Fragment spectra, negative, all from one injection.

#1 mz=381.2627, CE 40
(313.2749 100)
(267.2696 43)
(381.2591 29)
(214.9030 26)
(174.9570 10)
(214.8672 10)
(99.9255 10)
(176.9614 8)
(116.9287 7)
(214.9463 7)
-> Ion formula probably C20H38NaO5-. This ion alone may not settle the call. The spectrum may be mixed. Observed at 10.8 min.

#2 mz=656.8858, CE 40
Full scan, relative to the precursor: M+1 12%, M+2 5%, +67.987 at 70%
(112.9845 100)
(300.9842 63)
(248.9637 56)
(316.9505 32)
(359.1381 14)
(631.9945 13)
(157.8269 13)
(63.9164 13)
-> Likely inorganic or metal-containing ion. Estimated probability 0.80. Observed at 10.8 min.

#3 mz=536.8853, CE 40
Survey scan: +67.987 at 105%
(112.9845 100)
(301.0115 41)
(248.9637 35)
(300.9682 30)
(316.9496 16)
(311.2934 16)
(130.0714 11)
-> Likely inorganic or metal-containing ion. Estimated probability 0.80. Observed at 10.8 min.

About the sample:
Species: Triticum aestivum
Instrument: Thermo Q Exactive HF-X Orbitrap
Strain: Zhoumai 22
Extract: 80% methanol
Method: negative polarity, C18
Material: grain
Sample metadata: sample source: wheat grains; cultivar: ZM22
Dataset: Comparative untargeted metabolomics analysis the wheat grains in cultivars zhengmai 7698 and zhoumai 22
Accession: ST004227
